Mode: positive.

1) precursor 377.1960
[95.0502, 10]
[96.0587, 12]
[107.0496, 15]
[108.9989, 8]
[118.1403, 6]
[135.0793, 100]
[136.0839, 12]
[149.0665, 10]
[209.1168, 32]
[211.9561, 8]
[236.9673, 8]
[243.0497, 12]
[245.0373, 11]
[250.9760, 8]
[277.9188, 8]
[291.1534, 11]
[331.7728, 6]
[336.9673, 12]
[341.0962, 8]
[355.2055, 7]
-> [M+H]+ of C21H28O6, probably Bisphenol A bis(2,3-dihydroxypropyl) ether, CC(C)(c1ccc(OCC(O)CO)cc1)c1ccc(OCC(O)CO)cc1. Estimated probability 0.83. tR 270 s.
Ranked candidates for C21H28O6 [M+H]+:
  83% Bisphenol A bis(2,3-dihydroxypropyl) ether, CC(C)(c1ccc(OCC(O)CO)cc1)c1ccc(OCC(O)CO)cc1
  17% not listed
Peak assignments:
  m/z 95.0502 C6H7O+
  m/z 107.0496 C7H7O+
  m/z 135.0793 C9H11O+
  m/z 209.1168 C12H17O3+ (loss of C9H12O3)

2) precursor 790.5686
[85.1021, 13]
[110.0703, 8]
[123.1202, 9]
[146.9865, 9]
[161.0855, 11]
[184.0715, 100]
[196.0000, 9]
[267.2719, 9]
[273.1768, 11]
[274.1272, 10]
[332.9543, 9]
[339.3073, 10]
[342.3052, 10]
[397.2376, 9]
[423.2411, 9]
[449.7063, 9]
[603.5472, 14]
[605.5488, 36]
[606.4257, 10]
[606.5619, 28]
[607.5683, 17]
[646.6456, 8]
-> Tentative composition C46H81NO7P+. Class: Glycerophospholipids. This scan alone may not settle the call. Estimated probability 0.77. tR 460 s.
Peak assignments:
  m/z 85.1021 C6H13+
  m/z 196.0000 C4H7NO6P+
  m/z 605.5488 C39H73O4+ (loss of C7H8NO3P)
  m/z 606.4257 C35H61NO5P+ (loss of C11H20O2)

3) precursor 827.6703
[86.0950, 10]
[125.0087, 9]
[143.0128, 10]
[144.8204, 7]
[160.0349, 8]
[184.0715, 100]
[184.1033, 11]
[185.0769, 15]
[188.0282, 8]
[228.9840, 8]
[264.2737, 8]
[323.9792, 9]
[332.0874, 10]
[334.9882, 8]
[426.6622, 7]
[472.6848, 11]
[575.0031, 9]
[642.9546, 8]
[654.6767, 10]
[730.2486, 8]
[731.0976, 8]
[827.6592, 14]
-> Tentative composition C48H93NO7P+. What was isolated is the M+1 isotope of that ion. tR 483 s.

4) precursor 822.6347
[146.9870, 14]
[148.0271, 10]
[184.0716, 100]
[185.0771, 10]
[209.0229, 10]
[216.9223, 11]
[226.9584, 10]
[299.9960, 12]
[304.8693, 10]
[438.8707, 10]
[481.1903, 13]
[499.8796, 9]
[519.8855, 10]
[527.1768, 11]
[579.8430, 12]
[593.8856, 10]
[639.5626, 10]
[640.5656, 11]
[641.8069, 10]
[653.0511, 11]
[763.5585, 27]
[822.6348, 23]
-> Tentative composition C48H89NO7P+. This scan alone may not settle the call. tR 494 s.

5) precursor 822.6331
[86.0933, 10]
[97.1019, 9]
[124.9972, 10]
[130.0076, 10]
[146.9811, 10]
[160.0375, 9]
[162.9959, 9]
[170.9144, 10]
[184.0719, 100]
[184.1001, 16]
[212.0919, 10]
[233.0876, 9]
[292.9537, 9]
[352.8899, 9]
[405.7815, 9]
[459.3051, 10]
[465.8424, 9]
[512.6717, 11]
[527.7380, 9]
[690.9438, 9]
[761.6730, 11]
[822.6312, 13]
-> Tentative composition C48H89NO7P+. Class: Glycerophospholipids. Estimated probability 0.74. tR 524 s.
Peak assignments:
  m/z 97.1019 C7H13+
  m/z 160.0375 C2H11NO5P+
  m/z 212.0919 C10H14NO4+
  m/z 822.6312 precursor

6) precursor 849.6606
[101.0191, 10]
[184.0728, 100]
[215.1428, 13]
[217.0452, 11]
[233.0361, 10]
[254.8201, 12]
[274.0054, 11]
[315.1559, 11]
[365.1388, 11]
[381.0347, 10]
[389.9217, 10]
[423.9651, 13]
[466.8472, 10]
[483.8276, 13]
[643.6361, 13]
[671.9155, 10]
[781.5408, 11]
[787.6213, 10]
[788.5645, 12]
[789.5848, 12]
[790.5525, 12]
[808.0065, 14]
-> A weak lead: PC O-42:6, C50H90NO7P, [M+H]+. What was isolated is the M+1 isotope of that ion. Estimated probability 0.62. tR 533 s.

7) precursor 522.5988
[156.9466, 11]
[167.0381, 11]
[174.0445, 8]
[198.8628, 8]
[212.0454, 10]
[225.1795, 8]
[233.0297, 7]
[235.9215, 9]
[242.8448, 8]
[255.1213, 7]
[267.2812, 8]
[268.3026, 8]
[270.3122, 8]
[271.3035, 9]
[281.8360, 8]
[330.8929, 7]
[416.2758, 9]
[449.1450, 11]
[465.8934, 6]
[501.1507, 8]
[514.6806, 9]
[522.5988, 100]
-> Tentative composition C36H76N+. This scan alone may not settle the call. tR 535 s.

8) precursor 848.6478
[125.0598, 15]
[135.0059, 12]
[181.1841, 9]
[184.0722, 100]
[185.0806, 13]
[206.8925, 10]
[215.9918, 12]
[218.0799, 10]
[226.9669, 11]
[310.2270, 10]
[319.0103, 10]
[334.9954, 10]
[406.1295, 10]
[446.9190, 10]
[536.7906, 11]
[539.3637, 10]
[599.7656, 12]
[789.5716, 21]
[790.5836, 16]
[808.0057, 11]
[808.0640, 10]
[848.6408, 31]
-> A weak lead: PC O-42:6, C50H90NO7P, [M+H]+. This scan alone may not settle the call. Estimated probability 0.68. tR 556 s.
Peak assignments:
  m/z 125.0598 C7H9O2+
  m/z 185.0806 C9H13O4+
  m/z 790.5836 C47H83O7P+•

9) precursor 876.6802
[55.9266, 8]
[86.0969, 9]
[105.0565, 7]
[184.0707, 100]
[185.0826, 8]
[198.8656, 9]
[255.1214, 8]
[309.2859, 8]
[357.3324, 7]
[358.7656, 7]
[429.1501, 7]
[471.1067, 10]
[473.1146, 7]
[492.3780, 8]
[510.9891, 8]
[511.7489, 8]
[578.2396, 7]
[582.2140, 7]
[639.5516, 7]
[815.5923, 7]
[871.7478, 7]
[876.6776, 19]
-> Tentative composition C52H95NO7P+. tR 558 s.

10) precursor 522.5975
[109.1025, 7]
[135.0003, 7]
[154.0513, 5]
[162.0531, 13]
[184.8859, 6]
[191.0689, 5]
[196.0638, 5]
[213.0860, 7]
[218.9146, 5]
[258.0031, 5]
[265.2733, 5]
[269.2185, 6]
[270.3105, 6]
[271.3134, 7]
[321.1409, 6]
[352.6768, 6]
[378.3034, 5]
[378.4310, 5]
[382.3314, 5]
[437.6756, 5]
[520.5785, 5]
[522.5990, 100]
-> Tentative composition C36H76N+. tR 567 s.

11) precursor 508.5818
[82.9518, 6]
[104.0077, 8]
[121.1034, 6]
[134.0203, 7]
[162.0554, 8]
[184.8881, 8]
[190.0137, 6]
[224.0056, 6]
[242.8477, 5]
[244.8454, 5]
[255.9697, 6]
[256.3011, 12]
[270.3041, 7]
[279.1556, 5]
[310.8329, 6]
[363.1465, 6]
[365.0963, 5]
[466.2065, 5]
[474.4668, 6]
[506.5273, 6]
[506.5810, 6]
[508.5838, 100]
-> Tentative composition C35H74N+. tR 571 s.

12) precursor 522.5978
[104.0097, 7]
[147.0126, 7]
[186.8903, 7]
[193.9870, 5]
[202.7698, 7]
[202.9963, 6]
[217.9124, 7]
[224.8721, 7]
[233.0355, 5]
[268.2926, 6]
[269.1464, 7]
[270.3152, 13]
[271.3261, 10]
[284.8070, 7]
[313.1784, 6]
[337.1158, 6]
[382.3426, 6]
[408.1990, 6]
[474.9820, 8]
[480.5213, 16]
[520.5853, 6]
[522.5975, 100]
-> Tentative composition C36H76N+. tR 597 s.

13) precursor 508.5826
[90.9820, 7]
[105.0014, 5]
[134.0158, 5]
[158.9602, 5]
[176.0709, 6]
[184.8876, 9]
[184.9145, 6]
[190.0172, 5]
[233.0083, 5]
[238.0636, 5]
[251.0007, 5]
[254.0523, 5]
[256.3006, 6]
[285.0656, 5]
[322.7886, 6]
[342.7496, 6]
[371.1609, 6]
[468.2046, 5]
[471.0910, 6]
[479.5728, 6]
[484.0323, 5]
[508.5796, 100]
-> Tentative composition C35H74N+. This scan alone may not settle the call. tR 600 s.

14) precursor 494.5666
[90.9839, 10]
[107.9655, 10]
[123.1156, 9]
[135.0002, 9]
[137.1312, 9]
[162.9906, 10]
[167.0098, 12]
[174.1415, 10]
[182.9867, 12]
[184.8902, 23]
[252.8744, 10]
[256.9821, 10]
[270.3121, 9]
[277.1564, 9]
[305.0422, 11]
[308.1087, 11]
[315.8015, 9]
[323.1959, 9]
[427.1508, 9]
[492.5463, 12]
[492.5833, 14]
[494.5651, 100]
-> Tentative composition C34H72N+. This scan alone may not settle the call. tR 601 s.

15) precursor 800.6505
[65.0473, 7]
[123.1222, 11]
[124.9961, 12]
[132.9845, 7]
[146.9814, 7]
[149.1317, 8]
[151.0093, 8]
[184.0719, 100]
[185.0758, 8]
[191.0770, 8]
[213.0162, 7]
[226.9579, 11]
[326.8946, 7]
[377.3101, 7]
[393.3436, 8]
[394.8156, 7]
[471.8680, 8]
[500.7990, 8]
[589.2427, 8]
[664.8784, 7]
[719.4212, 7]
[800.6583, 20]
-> Tentative composition C46H91NO7P+. Class: Glycerophospholipids. Estimated probability 0.74. tR 601 s.
Peak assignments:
  m/z 149.1317 C11H17+
  m/z 213.0162 C5H10O7P+
  m/z 800.6583 precursor

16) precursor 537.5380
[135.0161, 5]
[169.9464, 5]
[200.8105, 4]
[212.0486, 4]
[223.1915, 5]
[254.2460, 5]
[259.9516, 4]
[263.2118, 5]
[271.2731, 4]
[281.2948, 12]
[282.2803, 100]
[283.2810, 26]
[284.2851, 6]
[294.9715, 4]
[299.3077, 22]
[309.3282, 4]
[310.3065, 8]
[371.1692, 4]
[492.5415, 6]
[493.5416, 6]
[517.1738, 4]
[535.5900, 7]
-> Likely formula C34H68N2O2 ([M+H]+, ion C34H69N2O2+). This scan alone may not settle the call. Estimated probability 0.71. tR 628 s.
Ranked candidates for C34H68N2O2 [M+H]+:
  27% N-[2-(hexadecanoylamino)ethyl]hexadecanamide, CCCCCCCCCCCCCCCC(=O)NCCNC(=O)CCCCCCCCCCCCCCC
  3% 2-hexyl-N-[2-(2-hexyldecanoylamino)ethyl]decanamide, CCCCCCCCC(CCCCCC)C(=O)NCCNC(=O)C(CCCCCC)CCCCCCCC
  70% not listed
Peak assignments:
  m/z 254.2460 C16H32NO+
  m/z 271.2731 C16H35N2O+
  m/z 281.2948 C18H37N2+
  m/z 282.2803 C18H36NO+
  m/z 299.3077 C18H39N2O+
  m/z 309.3282 C20H41N2+

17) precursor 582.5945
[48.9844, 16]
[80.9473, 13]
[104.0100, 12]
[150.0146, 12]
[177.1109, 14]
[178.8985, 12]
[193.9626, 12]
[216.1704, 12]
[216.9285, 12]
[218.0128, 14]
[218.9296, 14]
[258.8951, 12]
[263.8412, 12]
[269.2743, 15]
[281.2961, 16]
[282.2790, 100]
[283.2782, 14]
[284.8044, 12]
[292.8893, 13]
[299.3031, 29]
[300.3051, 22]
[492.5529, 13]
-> Tentative composition C36H76N3O2+. This ion alone may not settle the call. Some main peaks are unassigned, so the spectrum may be mixed. tR 632 s.

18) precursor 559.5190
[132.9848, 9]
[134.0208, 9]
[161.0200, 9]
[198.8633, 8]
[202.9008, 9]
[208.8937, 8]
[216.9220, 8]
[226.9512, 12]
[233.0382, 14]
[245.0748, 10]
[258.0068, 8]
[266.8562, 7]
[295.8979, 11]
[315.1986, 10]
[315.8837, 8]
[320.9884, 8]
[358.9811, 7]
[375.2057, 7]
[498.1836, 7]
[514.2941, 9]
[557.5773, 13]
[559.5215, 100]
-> Tentative composition C34H68N2NaO2+. This ion alone may not settle the call. tR 660 s.

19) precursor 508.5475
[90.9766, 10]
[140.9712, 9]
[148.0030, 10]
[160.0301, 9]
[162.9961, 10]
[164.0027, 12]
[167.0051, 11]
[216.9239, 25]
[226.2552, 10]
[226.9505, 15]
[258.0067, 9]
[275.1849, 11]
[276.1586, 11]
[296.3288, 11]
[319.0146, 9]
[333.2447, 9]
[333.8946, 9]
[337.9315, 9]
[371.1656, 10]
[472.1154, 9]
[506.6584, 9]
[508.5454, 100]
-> Tentative composition C34H70NO+. This scan alone may not settle the call. tR 711 s.

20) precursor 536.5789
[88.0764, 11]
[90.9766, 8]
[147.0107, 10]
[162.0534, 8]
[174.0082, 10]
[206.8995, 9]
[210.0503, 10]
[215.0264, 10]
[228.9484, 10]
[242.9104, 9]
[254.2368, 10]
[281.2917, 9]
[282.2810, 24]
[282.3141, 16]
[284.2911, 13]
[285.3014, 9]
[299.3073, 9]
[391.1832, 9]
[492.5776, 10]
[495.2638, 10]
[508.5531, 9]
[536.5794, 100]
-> Tentative composition C36H74NO+. This scan alone may not settle the call. tR 733 s.

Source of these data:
Instrument: maXis
Run type: blank
Method: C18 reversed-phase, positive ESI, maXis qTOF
Dataset: Cross Sectional CF Sputum Samples
Tags: cystic fibrosis, sputum
Accession: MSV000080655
